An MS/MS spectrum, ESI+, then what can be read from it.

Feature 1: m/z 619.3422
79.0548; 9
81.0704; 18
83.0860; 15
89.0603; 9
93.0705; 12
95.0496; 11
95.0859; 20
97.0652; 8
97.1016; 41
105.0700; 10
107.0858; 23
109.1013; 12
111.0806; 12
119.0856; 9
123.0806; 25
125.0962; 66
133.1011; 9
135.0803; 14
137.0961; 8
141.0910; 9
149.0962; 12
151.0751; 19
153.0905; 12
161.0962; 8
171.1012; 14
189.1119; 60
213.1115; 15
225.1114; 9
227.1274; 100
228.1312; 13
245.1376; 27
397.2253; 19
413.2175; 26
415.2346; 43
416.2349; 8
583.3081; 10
Tentative composition C29H51N2O12+. Another ion of the same compound would help confirm this. Estimated probability 0.84. RT = 4.4 min.
Fragment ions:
- 415.2346 C21H35O8+
- 413.2175 C21H33O8+
- 227.1274 C12H19O4+
- 189.1119 C9H17O4+
- 171.1012 C9H15O3+
- 161.0962 C11H13O+
- 153.0905 C9H13O2+
- 151.0751 C9H11O2+
- 149.0962 C10H13O+
- 141.0910 C8H13O2+
- 137.0961 C9H13O+
- 133.1011 C10H13+
- 119.0856 C9H11+
- 111.0806 C7H11O+
- 109.1013 C8H13+
- 107.0858 C8H11+
- 105.0700 C8H9+
- 97.1016 C7H13+
- 97.0652 C6H9O+
- 95.0859 C7H11+
- 95.0496 C6H7O+
- 93.0705 C7H9+
- 89.0603 C4H9O2+
- 83.0860 C6H11+
- 81.0704 C6H9+
- 79.0548 C6H7+

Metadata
Source given for the study: environmental samples
Acquired on: Q-Exactive
Preparation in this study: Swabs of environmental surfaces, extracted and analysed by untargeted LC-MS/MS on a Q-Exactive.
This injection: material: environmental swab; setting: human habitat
Dataset: MS Human Habitat Group 2
Keywords: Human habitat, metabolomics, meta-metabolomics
